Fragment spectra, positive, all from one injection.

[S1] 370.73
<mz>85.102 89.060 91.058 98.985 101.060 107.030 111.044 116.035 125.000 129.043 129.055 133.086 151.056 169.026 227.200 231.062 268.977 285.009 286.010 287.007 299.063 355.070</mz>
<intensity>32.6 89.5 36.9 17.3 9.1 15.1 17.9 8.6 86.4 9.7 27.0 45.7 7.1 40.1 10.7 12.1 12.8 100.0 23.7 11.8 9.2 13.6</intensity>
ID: By mass alone: 116.035 C4H6NO3+, 111.044 C6H7O2+, 101.060 C5H9O2+, 89.060 C4H9O2+, 85.102 C6H13+. Commonly read as 89.060 (polyethylene glycol unit), though other structures fit. Retention 26.3 min.

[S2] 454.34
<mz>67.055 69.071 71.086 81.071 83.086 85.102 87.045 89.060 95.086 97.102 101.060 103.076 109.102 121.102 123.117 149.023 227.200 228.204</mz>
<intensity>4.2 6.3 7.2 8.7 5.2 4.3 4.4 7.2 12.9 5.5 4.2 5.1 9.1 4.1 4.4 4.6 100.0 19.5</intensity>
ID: By mass alone: 109.102 C8H13+, 103.076 C5H11O2+, 97.102 C7H13+, 95.086 C7H11+, 89.060 C4H9O2+, 83.086 C6H11+, 81.071 C6H9+, 71.086 C5H11+, 69.071 C5H9+. Retention 26.3 min.

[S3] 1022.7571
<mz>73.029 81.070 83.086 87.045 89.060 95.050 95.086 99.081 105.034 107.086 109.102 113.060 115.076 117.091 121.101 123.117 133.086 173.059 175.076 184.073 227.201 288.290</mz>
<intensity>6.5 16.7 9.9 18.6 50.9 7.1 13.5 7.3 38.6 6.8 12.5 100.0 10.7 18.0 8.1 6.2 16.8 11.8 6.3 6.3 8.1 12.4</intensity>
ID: By mass alone: 121.101 C9H13+, 117.091 C6H13O2+, 115.076 C6H11O2+, 113.060 C6H9O2+, 109.102 C8H13+, 107.086 C8H11+, 99.081 C6H11O+, 95.086 C7H11+, 95.050 C6H7O+, 89.060 C4H9O2+, 87.045 C4H7O2+, 83.086 C6H11+, 81.070 C6H9+, 73.029 C3H5O2+. Commonly read as 89.060 (polyethylene glycol unit), though other structures fit. Retention 26.4 min.

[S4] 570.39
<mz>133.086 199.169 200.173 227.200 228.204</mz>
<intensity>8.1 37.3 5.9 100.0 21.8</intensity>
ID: No annotation. Retention 26.4 min.

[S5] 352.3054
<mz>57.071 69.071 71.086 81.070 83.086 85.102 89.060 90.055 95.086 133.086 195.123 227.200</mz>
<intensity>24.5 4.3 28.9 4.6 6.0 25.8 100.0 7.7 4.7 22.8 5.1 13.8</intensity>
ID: By mass alone: 90.055 C3H8NO2+, 89.060 C4H9O2+, 85.102 C6H13+, 83.086 C6H11+, 71.086 C5H11+, 57.071 C4H9+. Commonly read as 89.060 (polyethylene glycol unit), though other structures fit. Retention 26.4 min.

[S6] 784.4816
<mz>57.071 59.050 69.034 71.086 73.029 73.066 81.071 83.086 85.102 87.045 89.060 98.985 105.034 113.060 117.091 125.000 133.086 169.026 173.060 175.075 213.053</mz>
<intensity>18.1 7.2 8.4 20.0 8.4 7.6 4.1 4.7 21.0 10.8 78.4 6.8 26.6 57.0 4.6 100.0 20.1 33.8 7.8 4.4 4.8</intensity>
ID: By mass alone: 113.060 C6H9O2+, 89.060 C4H9O2+, 87.045 C4H7O2+, 85.102 C6H13+, 73.066 C4H9O+, 73.029 C3H5O2+, 71.086 C5H11+, 69.034 C4H5O+, 59.050 C3H7O+, 57.071 C4H9+. Commonly read as 89.060 (polyethylene glycol unit), though other structures fit. Retention 26.4 min.

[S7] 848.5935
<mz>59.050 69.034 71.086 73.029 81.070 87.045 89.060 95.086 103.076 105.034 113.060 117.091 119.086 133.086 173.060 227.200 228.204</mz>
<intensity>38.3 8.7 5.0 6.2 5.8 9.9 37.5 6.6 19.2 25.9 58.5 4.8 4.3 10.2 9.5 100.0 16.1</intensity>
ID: By mass alone: 113.060 C6H9O2+, 103.076 C5H11O2+, 95.086 C7H11+, 89.060 C4H9O2+, 87.045 C4H7O2+, 81.070 C6H9+, 73.029 C3H5O2+, 69.034 C4H5O+, 59.050 C3H7O+. Commonly read as 89.060 (polyethylene glycol unit), though other structures fit. Retention 26.4 min.

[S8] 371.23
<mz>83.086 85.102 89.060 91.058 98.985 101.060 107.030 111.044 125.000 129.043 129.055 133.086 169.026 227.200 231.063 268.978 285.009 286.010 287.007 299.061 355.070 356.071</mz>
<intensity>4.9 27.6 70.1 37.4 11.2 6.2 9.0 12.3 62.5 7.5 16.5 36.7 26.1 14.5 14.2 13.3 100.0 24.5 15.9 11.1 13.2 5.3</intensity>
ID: By mass alone: 111.044 C6H7O2+, 101.060 C5H9O2+, 89.060 C4H9O2+, 85.102 C6H13+. Commonly read as 89.060 (polyethylene glycol unit), though other structures fit. Retention 26.4 min.

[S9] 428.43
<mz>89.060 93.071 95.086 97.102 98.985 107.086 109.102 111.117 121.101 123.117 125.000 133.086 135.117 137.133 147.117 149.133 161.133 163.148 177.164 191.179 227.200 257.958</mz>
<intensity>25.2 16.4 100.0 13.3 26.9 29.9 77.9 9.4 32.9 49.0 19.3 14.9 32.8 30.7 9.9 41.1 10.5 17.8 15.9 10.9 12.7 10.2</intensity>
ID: By mass alone: 163.148 C12H19+, 161.133 C12H17+, 149.133 C11H17+, 147.117 C11H15+, 137.133 C10H17+, 135.117 C10H15+, 123.117 C9H15+, 121.101 C9H13+, 111.117 C8H15+, 109.102 C8H13+, 107.086 C8H11+, 97.102 C7H13+, 95.086 C7H11+, 93.071 C7H9+, 89.060 C4H9O2+. Commonly read as 89.060 (polyethylene glycol unit), though other structures fit. Retention 26.5 min.

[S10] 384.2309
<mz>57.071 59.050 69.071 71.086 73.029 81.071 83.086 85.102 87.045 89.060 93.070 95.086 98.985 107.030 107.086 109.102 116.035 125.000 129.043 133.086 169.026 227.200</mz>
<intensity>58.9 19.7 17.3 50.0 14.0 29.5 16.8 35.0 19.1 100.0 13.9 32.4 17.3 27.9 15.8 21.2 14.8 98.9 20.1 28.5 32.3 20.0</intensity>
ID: By mass alone: 116.035 C4H6NO3+, 109.102 C8H13+, 107.086 C8H11+, 95.086 C7H11+, 93.070 C7H9+, 89.060 C4H9O2+, 87.045 C4H7O2+, 85.102 C6H13+, 83.086 C6H11+, 81.071 C6H9+, 73.029 C3H5O2+, 71.086 C5H11+, 69.071 C5H9+, 59.050 C3H7O+, 57.071 C4H9+. Commonly read as 89.060 (polyethylene glycol unit), though other structures fit. Retention 26.5 min.

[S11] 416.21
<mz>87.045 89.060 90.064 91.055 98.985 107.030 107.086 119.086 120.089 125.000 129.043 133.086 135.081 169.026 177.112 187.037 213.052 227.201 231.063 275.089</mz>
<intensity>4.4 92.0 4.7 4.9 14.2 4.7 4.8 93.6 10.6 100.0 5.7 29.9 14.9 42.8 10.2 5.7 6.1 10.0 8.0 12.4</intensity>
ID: By mass alone: 119.086 C9H11+, 89.060 C4H9O2+. Commonly read as 89.060 (polyethylene glycol unit), though other structures fit. Retention 26.5 min.

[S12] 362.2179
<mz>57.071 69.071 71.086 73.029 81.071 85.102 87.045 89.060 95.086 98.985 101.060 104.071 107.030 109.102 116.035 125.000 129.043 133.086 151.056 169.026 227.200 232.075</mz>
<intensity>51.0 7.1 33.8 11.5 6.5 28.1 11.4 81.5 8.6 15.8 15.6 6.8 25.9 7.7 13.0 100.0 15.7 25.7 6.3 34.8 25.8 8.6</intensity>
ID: By mass alone: 116.035 C4H6NO3+, 109.102 C8H13+, 104.071 C4H10NO2+, 101.060 C5H9O2+, 95.086 C7H11+, 89.060 C4H9O2+, 87.045 C4H7O2+, 85.102 C6H13+, 81.071 C6H9+, 73.029 C3H5O2+, 71.086 C5H11+, 69.071 C5H9+, 57.071 C4H9+. Commonly read as 89.060 (polyethylene glycol unit), though other structures fit. Retention 26.5 min.

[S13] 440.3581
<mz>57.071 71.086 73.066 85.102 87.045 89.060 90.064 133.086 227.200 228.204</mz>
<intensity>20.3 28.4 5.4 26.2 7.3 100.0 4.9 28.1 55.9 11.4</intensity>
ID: By mass alone: 89.060 C4H9O2+, 87.045 C4H7O2+, 85.102 C6H13+, 73.066 C4H9O+, 71.086 C5H11+, 57.071 C4H9+. Commonly read as 89.060 (polyethylene glycol unit), though other structures fit. Retention 26.5 min.

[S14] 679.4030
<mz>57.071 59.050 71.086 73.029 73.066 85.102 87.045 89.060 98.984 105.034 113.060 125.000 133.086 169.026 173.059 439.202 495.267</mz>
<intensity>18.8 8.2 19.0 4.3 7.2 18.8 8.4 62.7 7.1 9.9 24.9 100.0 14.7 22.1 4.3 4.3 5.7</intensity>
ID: By mass alone: 113.060 C6H9O2+, 89.060 C4H9O2+, 87.045 C4H7O2+, 85.102 C6H13+, 73.066 C4H9O+, 71.086 C5H11+, 59.050 C3H7O+, 57.071 C4H9+. Commonly read as 89.060 (polyethylene glycol unit), though other structures fit. Retention 26.5 min.

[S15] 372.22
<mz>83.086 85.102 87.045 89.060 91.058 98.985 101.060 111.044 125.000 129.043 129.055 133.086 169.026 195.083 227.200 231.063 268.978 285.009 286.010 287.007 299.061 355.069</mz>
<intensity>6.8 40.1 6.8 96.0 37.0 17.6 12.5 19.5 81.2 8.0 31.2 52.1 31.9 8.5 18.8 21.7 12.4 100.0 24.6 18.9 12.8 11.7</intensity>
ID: By mass alone: 111.044 C6H7O2+, 101.060 C5H9O2+, 89.060 C4H9O2+, 87.045 C4H7O2+, 85.102 C6H13+, 83.086 C6H11+. Commonly read as 89.060 (polyethylene glycol unit), though other structures fit. Retention 26.6 min.

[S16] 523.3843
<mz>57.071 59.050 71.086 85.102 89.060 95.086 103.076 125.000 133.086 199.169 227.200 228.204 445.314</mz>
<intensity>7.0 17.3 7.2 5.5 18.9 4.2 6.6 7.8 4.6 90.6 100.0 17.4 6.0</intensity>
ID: By mass alone: 103.076 C5H11O2+, 89.060 C4H9O2+, 85.102 C6H13+, 71.086 C5H11+, 59.050 C3H7O+, 57.071 C4H9+. Commonly read as 89.060 (polyethylene glycol unit), though other structures fit. Retention 26.6 min.

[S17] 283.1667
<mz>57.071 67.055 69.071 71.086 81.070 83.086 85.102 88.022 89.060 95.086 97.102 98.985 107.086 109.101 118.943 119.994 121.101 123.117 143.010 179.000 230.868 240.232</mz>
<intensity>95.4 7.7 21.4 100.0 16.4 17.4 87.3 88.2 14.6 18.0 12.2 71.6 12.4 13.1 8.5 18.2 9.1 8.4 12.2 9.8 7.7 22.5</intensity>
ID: By mass alone: 123.117 C9H15+, 121.101 C9H13+, 109.101 C8H13+, 107.086 C8H11+, 97.102 C7H13+, 95.086 C7H11+, 89.060 C4H9O2+, 85.102 C6H13+, 83.086 C6H11+, 81.070 C6H9+, 71.086 C5H11+, 69.071 C5H9+, 67.055 C5H7+, 57.071 C4H9+. Retention 26.6 min.

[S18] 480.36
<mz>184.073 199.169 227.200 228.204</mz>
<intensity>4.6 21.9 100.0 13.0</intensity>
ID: Ion formula probably C25H51O8+. The selected precursor is its M+1 isotope peak. Retention 26.6 min.

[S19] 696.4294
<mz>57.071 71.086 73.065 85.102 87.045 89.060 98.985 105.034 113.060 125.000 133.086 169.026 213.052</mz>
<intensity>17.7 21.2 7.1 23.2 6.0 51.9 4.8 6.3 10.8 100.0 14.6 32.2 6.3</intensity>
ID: By mass alone: 113.060 C6H9O2+, 89.060 C4H9O2+, 87.045 C4H7O2+, 85.102 C6H13+, 73.065 C4H9O+, 71.086 C5H11+, 57.071 C4H9+. Commonly read as 89.060 (polyethylene glycol unit), though other structures fit. Retention 26.6 min.

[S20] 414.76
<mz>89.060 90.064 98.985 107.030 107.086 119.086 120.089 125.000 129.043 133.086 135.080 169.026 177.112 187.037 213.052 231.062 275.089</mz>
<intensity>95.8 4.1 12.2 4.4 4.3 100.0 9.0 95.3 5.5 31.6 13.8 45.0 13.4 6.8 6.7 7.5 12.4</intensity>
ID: By mass alone: 119.086 C9H11+, 89.060 C4H9O2+. Commonly read as 89.060 (polyethylene glycol unit), though other structures fit. Retention 26.6 min.

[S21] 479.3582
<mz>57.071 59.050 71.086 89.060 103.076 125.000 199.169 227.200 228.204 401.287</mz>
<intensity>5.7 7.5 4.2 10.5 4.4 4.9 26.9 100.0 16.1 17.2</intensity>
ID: By mass alone: 89.060 C4H9O2+, 59.050 C3H7O+, 57.071 C4H9+. Retention 26.6 min.

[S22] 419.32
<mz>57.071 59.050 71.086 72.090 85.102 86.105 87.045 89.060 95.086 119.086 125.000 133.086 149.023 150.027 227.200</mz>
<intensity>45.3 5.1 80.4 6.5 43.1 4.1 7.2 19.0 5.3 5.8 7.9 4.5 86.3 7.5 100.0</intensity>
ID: By mass alone: 119.086 C9H11+, 95.086 C7H11+, 89.060 C4H9O2+, 87.045 C4H7O2+, 85.102 C6H13+, 71.086 C5H11+, 59.050 C3H7O+, 57.071 C4H9+. Commonly read as 89.060 (polyethylene glycol unit), though other structures fit. Retention 26.7 min.

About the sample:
Organism: Theonella swinhoei
Instrument: Q Exactive
Study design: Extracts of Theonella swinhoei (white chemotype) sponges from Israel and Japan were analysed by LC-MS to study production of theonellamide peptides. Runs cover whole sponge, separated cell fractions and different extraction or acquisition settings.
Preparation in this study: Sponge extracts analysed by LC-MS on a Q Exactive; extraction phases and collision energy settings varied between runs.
Title: Theonella swinhoei (white chemotype)
